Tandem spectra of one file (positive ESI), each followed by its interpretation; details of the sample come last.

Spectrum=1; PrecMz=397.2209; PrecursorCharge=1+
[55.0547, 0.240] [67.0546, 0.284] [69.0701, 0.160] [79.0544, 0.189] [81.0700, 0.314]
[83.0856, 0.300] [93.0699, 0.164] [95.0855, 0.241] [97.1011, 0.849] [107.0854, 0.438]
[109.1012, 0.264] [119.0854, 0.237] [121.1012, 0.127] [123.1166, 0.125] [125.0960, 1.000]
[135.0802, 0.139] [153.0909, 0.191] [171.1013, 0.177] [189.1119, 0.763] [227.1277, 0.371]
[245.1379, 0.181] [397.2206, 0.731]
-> Best ion formula, uncertain: C21H33O7+. Another ion of the same compound would help confirm this. Observed at 338 s.
Fragment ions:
- 397.2206 C21H33O7+ (precursor)
- 245.1379 C12H21O5+ (loss of C9H12O2)
- 227.1277 C12H19O4+ (loss of C9H14O3)
- 189.1119 C9H17O4+
- 171.1013 C9H15O3+
- 153.0909 C9H13O2+
- 135.0802 C9H11O+
- 125.0960 C8H13O+
- 123.1166 C9H15+
- 119.0854 C9H11+
- 109.1012 C8H13+
- 107.0854 C8H11+
- 97.1011 C7H13+
- 95.0855 C7H11+
- 93.0699 C7H9+
- 83.0856 C6H11+
- 81.0700 C6H9+
- 79.0544 C6H7+
- 69.0701 C5H9+
- 67.0546 C5H7+
- 55.0547 C4H7+

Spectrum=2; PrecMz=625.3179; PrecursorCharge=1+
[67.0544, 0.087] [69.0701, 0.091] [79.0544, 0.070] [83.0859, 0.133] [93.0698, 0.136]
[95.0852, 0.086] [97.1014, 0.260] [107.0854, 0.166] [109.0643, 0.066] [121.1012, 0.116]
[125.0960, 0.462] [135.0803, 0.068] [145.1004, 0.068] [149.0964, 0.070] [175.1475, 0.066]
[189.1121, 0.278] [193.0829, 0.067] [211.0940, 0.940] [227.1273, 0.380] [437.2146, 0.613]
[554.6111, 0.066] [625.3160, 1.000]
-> Best ion formula, uncertain: C30H50NaO12+. Observed at 339 s.
Fragment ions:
- 625.3160 C30H50NaO12+ (precursor)
- 437.2146 C21H34NaO8+ (loss of C9H16O4)
- 227.1273 C12H19O4+
- 211.0940 C9H16NaO4+
- 193.0829 C9H14NaO3+
- 189.1121 C9H17O4+
- 175.1475 C13H19+
- 149.0964 C10H13O+
- 145.1004 C11H13+
- 135.0803 C9H11O+
- 125.0960 C8H13O+
- 109.0643 C7H9O+
- 107.0854 C8H11+
- 97.1014 C7H13+
- 95.0852 C7H11+
- 93.0698 C7H9+
- 83.0859 C6H11+
- 79.0544 C6H7+
- 69.0701 C5H9+
- 67.0544 C5H7+

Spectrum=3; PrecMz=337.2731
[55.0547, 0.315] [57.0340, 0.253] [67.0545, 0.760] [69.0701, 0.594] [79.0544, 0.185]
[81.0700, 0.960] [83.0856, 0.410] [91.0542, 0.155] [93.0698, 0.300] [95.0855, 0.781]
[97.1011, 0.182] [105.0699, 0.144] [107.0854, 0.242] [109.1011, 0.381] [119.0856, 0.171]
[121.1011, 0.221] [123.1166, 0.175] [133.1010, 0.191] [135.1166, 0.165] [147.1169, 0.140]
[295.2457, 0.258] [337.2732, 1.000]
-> Probably MG 18:2, C21H38O4, as [M+H-H2O]+. Observed at 339 s.
Fragment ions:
- 337.2732 C21H37O3+ (precursor)
- 147.1169 C11H15+ (loss of C10H22O3)
- 135.1166 C10H15+
- 123.1166 C9H15+
- 119.0856 C9H11+
- 109.1011 C8H13+
- 107.0854 C8H11+
- 105.0699 C8H9+
- 97.1011 C7H13+
- 95.0855 C7H11+
- 93.0698 C7H9+
- 91.0542 C7H7+
- 83.0856 C6H11+
- 81.0700 C6H9+
- 79.0544 C6H7+
- 69.0701 C5H9+
- 67.0545 C5H7+
- 57.0340 C3H5O+
- 55.0547 C4H7+

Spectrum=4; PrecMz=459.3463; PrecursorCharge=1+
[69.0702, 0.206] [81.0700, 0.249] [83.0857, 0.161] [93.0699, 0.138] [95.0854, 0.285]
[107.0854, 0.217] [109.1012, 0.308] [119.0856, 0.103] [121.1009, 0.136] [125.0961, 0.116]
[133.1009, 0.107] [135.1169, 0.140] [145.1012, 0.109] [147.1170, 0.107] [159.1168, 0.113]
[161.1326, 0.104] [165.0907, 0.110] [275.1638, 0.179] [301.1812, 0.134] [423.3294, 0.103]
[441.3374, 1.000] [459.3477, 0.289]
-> Best ion formula, uncertain: C29H47O4+. Observed at 343 s.
Fragment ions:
- 459.3477 C29H47O4+ (precursor)
- 275.1638 C17H23O3+ (loss of C12H24O)
- 165.0907 C10H13O2+
- 161.1326 C12H17+
- 159.1168 C12H15+
- 147.1170 C11H15+
- 145.1012 C11H13+
- 135.1169 C10H15+
- 125.0961 C8H13O+
- 119.0856 C9H11+
- 109.1012 C8H13+
- 107.0854 C8H11+
- 95.0854 C7H11+
- 93.0699 C7H9+
- 83.0857 C6H11+
- 81.0700 C6H9+
- 69.0702 C5H9+

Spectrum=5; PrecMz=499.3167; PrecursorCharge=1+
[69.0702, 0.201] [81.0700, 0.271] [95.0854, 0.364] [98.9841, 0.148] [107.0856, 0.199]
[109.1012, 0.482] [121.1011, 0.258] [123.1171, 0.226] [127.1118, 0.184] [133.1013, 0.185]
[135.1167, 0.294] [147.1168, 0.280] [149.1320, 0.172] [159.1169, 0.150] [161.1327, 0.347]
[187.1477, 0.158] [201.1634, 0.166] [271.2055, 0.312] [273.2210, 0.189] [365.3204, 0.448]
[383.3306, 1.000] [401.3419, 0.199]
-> Low-mass fragments fit 161.1327 C12H17+, 159.1169 C12H15+, 149.1320 C11H17+, 147.1168 C11H15+, 135.1167 C10H15+, 127.1118 C8H15O+, 123.1171 C9H15+, 109.1012 C8H13+, 107.0856 C8H11+, 95.0854 C7H11+, 81.0700 C6H9+, 69.0702 C5H9+. Observed at 344 s.

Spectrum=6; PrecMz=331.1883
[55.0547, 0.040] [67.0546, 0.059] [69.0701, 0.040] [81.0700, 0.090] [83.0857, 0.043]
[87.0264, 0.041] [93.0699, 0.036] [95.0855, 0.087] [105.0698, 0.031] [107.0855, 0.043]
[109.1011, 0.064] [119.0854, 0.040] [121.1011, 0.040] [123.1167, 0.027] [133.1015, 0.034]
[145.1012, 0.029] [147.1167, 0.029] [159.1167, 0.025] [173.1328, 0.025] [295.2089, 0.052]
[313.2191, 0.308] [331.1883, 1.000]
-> Best ion formula, uncertain: C18H28NaO4+. This scan alone may not settle the call. Observed at 344 s.
Fragment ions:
- 331.1883 C18H28NaO4+ (precursor)
- 173.1328 C13H17+ (loss of C5H11NaO4)
- 159.1167 C12H15+ (loss of C6H13NaO4)
- 147.1167 C11H15+ (loss of C7H13NaO4)
- 145.1012 C11H13+ (loss of C7H15NaO4)
- 123.1167 C9H15+
- 119.0854 C9H11+
- 109.1011 C8H13+
- 107.0855 C8H11+
- 105.0698 C8H9+
- 95.0855 C7H11+
- 93.0699 C7H9+
- 83.0857 C6H11+
- 81.0700 C6H9+
- 69.0701 C5H9+
- 67.0546 C5H7+
- 55.0547 C4H7+

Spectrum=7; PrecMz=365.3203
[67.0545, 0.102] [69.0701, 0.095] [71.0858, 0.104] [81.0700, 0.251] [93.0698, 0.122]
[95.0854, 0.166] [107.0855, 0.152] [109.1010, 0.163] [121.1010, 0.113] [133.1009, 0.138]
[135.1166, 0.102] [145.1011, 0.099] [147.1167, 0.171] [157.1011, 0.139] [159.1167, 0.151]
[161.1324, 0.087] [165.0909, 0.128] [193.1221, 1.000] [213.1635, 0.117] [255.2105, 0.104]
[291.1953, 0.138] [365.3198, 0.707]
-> Composition C27H41+; not identified further. Another ion of the same compound would help confirm this. Observed at 347 s.
Fragment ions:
- 365.3198 C27H41+ (precursor)
- 255.2105 C19H27+ (loss of C8H14)
- 213.1635 C16H21+ (loss of C11H20)
- 161.1324 C12H17+
- 159.1167 C12H15+
- 157.1011 C12H13+
- 147.1167 C11H15+
- 145.1011 C11H13+
- 135.1166 C10H15+
- 109.1010 C8H13+
- 107.0855 C8H11+
- 95.0854 C7H11+
- 93.0698 C7H9+
- 81.0700 C6H9+
- 71.0858 C5H11+
- 69.0701 C5H9+
- 67.0545 C5H7+

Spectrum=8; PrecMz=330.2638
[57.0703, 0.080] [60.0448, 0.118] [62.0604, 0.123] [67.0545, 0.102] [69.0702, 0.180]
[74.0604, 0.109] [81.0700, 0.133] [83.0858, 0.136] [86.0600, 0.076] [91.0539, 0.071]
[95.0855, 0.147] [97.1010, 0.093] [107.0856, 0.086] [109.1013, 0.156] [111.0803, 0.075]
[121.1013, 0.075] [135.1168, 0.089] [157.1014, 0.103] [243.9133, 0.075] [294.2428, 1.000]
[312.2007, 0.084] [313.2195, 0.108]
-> Likely formula C18H35NO4 ([M+H]+, ion C18H36NO4+). Observed at 347 s.
Fragment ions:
- 294.2428 C18H32NO2+ (loss of 2 H2O)
- 157.1014 C12H13+ (loss of C6H23NO4)
- 135.1168 C10H15+ (loss of C8H21NO4)
- 111.0803 C7H11O+
- 109.1013 C8H13+
- 107.0856 C8H11+
- 97.1010 C7H13+
- 95.0855 C7H11+
- 91.0539 C7H7+
- 86.0600 C4H8NO+
- 83.0858 C6H11+
- 81.0700 C6H9+
- 74.0604 C3H8NO+
- 69.0702 C5H9+
- 67.0545 C5H7+
- 62.0604 C2H8NO+
- 60.0448 C2H6NO+
- 57.0703 C4H9+

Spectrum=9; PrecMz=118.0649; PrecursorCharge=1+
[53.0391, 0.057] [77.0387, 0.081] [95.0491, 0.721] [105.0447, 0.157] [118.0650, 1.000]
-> Best ion formula, uncertain: C8H8N+. Observed at 347 s.

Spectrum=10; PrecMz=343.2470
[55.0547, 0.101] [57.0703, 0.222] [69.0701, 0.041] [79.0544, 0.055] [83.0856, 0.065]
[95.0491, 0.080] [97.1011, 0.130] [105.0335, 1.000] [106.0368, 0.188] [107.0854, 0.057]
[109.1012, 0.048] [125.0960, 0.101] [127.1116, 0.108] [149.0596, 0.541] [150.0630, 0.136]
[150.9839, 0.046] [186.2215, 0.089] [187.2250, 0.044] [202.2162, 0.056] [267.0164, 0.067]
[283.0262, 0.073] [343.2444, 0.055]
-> Best ion formula, uncertain: C19H35O5+. This scan alone may not settle the call. Observed at 349 s.
Fragment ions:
- 343.2444 C19H35O5+ (precursor)
- 149.0596 C9H9O2+ (loss of C10H26O3)
- 127.1116 C8H15O+
- 125.0960 C8H13O+
- 109.1012 C8H13+
- 107.0854 C8H11+
- 105.0335 C7H5O+
- 97.1011 C7H13+
- 95.0491 C6H7O+
- 83.0856 C6H11+
- 79.0544 C6H7+
- 69.0701 C5H9+
- 57.0703 C4H9+
- 55.0547 C4H7+

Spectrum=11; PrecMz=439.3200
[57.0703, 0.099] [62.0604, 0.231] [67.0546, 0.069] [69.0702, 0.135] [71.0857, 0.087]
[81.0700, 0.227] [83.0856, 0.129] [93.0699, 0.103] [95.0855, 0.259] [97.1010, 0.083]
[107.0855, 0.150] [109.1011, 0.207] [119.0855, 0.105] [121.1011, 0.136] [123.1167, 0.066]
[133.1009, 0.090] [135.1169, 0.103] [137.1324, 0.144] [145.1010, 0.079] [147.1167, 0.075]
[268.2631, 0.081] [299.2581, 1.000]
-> Best ion formula, uncertain: C29H43O3+. Observed at 349 s.
Fragment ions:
- 299.2581 C18H35O3+ (loss of C11H8)
- 147.1167 C11H15+
- 145.1010 C11H13+
- 137.1324 C10H17+
- 135.1169 C10H15+
- 123.1167 C9H15+
- 119.0855 C9H11+
- 109.1011 C8H13+
- 107.0855 C8H11+
- 97.1010 C7H13+
- 95.0855 C7H11+
- 93.0699 C7H9+
- 83.0856 C6H11+
- 81.0700 C6H9+
- 71.0857 C5H11+
- 69.0702 C5H9+
- 67.0546 C5H7+
- 57.0703 C4H9+

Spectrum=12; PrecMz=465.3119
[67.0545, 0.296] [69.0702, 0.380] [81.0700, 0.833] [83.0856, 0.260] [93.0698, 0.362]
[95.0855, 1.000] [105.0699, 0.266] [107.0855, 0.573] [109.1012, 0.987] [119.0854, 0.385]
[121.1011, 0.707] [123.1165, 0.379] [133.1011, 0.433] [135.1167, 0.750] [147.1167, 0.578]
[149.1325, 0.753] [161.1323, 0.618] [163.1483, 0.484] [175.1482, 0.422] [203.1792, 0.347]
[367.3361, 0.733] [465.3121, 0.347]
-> Best ion formula, uncertain: C27H46O4P+. Observed at 350 s.
Fragment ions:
- 465.3121 C27H46O4P+ (precursor)
- 367.3361 C27H43+ (loss of H3PO4)
- 203.1792 C15H23+
- 175.1482 C13H19+
- 163.1483 C12H19+
- 161.1323 C12H17+
- 149.1325 C11H17+
- 147.1167 C11H15+
- 135.1167 C10H15+
- 123.1165 C9H15+
- 119.0854 C9H11+
- 109.1012 C8H13+
- 107.0855 C8H11+
- 105.0699 C8H9+
- 95.0855 C7H11+
- 93.0698 C7H9+
- 83.0856 C6H11+
- 81.0700 C6H9+
- 69.0702 C5H9+
- 67.0545 C5H7+

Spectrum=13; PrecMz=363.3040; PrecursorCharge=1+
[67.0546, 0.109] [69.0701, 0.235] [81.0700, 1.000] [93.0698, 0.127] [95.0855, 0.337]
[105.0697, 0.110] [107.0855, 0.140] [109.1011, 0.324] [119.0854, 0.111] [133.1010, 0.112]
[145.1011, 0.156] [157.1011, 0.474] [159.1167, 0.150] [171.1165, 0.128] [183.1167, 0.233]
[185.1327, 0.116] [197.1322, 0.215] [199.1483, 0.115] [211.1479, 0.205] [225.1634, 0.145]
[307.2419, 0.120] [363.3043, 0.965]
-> Best ion formula, uncertain: C27H39+. Observed at 350 s.
Fragment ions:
- 363.3043 C27H39+ (precursor)
- 307.2419 C23H31+ (loss of C4H8)
- 225.1634 C17H21+ (loss of C10H18)
- 211.1479 C16H19+ (loss of C11H20)
- 199.1483 C15H19+ (loss of C12H20)
- 197.1322 C15H17+ (loss of C12H22)
- 185.1327 C14H17+ (loss of C13H22)
- 183.1167 C14H15+ (loss of C13H24)
- 171.1165 C13H15+ (loss of C14H24)
- 159.1167 C12H15+
- 157.1011 C12H13+
- 145.1011 C11H13+
- 119.0854 C9H11+
- 109.1011 C8H13+
- 107.0855 C8H11+
- 105.0697 C8H9+
- 95.0855 C7H11+
- 93.0698 C7H9+
- 81.0700 C6H9+
- 69.0701 C5H9+
- 67.0546 C5H7+

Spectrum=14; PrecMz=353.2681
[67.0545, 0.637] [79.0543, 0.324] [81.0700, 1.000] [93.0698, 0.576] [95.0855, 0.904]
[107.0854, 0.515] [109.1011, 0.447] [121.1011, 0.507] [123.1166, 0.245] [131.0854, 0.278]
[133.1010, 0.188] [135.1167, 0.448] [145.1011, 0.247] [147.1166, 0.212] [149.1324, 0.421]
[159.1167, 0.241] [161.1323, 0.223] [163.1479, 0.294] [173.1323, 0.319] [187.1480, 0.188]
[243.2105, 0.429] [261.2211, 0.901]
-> Tentatively the lipid MG 18:3 (C21H36O4, [M+H]+). Observed at 351 s.
Fragment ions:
- 261.2211 C18H29O+ (loss of C3H8O3)
- 243.2105 C18H27+ (loss of C3H10O4)
- 187.1480 C14H19+ (loss of C7H18O4)
- 173.1323 C13H17+ (loss of C8H20O4)
- 163.1479 C12H19+ (loss of C9H18O4)
- 161.1323 C12H17+ (loss of C9H20O4)
- 159.1167 C12H15+ (loss of C9H22O4)
- 149.1324 C11H17+
- 147.1166 C11H15+
- 145.1011 C11H13+
- 135.1167 C10H15+
- 131.0854 C10H11+
- 123.1166 C9H15+
- 109.1011 C8H13+
- 107.0854 C8H11+
- 95.0855 C7H11+
- 93.0698 C7H9+
- 81.0700 C6H9+
- 79.0543 C6H7+
- 67.0545 C5H7+

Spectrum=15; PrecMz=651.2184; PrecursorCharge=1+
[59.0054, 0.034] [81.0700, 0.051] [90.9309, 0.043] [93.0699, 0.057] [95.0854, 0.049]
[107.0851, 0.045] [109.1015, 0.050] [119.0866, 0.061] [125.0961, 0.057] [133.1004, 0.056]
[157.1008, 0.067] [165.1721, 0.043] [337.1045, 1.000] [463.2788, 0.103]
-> Best ion formula, uncertain: C36H36NaO10+. Observed at 351 s.
Fragment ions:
- 337.1045 C18H18NaO5+
- 157.1008 C12H13+
- 125.0961 C8H13O+
- 109.1015 C8H13+
- 107.0851 C8H11+
- 95.0854 C7H11+
- 93.0699 C7H9+
- 81.0700 C6H9+

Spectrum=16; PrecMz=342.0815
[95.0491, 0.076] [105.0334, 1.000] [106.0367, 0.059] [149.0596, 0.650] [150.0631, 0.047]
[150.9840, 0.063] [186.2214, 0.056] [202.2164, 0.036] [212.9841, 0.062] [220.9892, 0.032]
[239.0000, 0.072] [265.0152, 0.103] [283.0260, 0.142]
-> Tentative formulas, best first: C14H16NO9+ (47% of fragment height). Assuming C14H16NO9+: assigned ions: 149.0596 C9H9O2+, 105.0334 C7H5O+, 95.0491 C6H7O+. Observed at 351 s.

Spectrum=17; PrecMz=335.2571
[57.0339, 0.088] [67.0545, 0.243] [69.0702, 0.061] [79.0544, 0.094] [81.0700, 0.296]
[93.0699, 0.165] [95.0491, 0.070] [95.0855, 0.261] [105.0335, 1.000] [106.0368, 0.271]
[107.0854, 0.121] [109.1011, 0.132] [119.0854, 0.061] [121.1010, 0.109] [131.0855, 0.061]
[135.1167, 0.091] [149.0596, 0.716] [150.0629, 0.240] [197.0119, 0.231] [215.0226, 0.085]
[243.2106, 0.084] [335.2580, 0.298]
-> Tentatively the lipid MG 18:3 (C21H36O4, [M+H-H2O]+). This scan alone may not settle the call. Observed at 352 s.
Fragment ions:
- 335.2580 C21H35O3+ (precursor)
- 243.2106 C18H27+ (loss of C3H8O3)
- 149.0596 C9H9O2+ (loss of C12H26O)
- 135.1167 C10H15+
- 131.0855 C10H11+
- 119.0854 C9H11+
- 109.1011 C8H13+
- 107.0854 C8H11+
- 105.0335 C7H5O+
- 95.0855 C7H11+
- 95.0491 C6H7O+
- 93.0699 C7H9+
- 81.0700 C6H9+
- 79.0544 C6H7+
- 69.0702 C5H9+
- 67.0545 C5H7+
- 57.0339 C3H5O+

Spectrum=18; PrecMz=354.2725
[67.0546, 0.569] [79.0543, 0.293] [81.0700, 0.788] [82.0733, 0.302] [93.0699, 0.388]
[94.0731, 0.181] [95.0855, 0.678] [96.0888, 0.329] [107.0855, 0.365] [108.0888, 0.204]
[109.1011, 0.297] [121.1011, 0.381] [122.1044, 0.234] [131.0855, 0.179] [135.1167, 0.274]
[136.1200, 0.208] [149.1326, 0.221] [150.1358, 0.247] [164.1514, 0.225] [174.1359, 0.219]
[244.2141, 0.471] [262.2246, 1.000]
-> Likely formula C21H36O4 ([M+H]+, ion C21H37O4+). The selected precursor is its M+1 isotope peak. Observed at 352 s.

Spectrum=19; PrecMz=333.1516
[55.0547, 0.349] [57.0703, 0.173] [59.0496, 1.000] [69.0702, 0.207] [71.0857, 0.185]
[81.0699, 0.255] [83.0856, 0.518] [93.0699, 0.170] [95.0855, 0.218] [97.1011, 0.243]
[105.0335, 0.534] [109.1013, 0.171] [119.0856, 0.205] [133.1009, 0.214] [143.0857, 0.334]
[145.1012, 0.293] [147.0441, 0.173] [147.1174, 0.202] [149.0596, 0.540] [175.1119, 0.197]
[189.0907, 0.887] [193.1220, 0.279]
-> Low-mass fragments fit 145.1012 C11H13+, 143.0857 C11H11+, 119.0856 C9H11+, 109.1013 C8H13+, 97.1011 C7H13+, 95.0855 C7H11+, 93.0699 C7H9+, 83.0856 C6H11+, 81.0699 C6H9+, 71.0857 C5H11+, 69.0702 C5H9+. Observed at 353 s.

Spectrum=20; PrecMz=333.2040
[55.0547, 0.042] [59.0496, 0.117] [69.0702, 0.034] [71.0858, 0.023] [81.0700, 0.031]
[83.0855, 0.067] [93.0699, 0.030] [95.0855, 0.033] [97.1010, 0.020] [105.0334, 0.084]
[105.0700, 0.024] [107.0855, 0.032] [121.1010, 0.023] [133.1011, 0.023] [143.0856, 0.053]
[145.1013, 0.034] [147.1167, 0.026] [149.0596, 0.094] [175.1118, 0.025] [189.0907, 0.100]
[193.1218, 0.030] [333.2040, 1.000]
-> Low-mass fragments fit 147.1167 C11H15+, 107.0855 C8H11+, 105.0700 C8H9+, 97.1010 C7H13+, 95.0855 C7H11+, 93.0699 C7H9+, 83.0855 C6H11+, 81.0700 C6H9+, 71.0858 C5H11+, 69.0702 C5H9+, 59.0496 C3H7O+. Observed at 353 s.

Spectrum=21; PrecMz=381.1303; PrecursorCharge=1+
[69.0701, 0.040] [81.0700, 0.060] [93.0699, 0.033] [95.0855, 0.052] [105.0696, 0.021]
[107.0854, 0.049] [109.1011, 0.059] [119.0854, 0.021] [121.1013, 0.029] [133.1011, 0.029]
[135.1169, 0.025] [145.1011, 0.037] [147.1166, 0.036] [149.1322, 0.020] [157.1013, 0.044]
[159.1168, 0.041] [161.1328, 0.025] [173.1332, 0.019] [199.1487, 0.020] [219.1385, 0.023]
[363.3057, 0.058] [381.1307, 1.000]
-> Best ion formula, uncertain: C20H22NaO6+. This scan alone may not settle the call. Observed at 354 s.
Structure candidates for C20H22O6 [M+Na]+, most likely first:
- pinoresinol, COc1cc(C2OCC3C(c4ccc(O)c(OC)c4)OCC23)ccc1O (20%)
- something else (80%)
Fragment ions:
- 381.1307 C20H22NaO6+ (precursor)
- 219.1385 C14H19O2+ (loss of C6H3NaO4)
- 199.1487 C15H19+ (loss of C5H3NaO6)
- 173.1332 C13H17+
- 161.1328 C12H17+
- 159.1168 C12H15+
- 157.1013 C12H13+
- 149.1322 C11H17+
- 147.1166 C11H15+
- 145.1011 C11H13+
- 135.1169 C10H15+
- 119.0854 C9H11+
- 109.1011 C8H13+
- 107.0854 C8H11+
- 105.0696 C8H9+
- 95.0855 C7H11+
- 93.0699 C7H9+
- 81.0700 C6H9+
- 69.0701 C5H9+

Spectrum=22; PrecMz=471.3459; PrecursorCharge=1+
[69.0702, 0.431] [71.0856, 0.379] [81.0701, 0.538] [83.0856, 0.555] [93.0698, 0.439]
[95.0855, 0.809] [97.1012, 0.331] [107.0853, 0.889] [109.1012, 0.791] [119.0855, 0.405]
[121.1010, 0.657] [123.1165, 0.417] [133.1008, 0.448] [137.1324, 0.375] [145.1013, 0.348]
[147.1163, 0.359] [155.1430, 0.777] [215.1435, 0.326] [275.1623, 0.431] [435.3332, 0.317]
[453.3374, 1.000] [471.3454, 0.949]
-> Likely formula C30H46O4 ([M+H]+, ion C30H47O4+). Observed at 355 s.
Structure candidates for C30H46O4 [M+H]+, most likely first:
- CC(C)C(=O)CCC(C)C1CCC2(C)C3=C(C(=O)CC12C)C1(C)CCC(O)C(C)(C)C1CC3=O (11%)
- 11-Keto-beta-boswellic acid, CC1CCC2(C)CCC3(C)C(=CC(=O)C4C5(C)CCC(O)C(C)(C(=O)O)C5CCC43C)C2C1C (4%)
- something else (85%)
Fragment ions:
- 471.3454 C30H47O4+ (precursor)
- 215.1435 C15H19O+
- 155.1430 C10H19O+
- 147.1163 C11H15+
- 145.1013 C11H13+
- 137.1324 C10H17+
- 123.1165 C9H15+
- 119.0855 C9H11+
- 109.1012 C8H13+
- 107.0853 C8H11+
- 97.1012 C7H13+
- 95.0855 C7H11+
- 93.0698 C7H9+
- 83.0856 C6H11+
- 81.0701 C6H9+
- 71.0856 C5H11+
- 69.0702 C5H9+

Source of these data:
Source given for the study: environmental samples
Acquired on: Q Exactive
Method: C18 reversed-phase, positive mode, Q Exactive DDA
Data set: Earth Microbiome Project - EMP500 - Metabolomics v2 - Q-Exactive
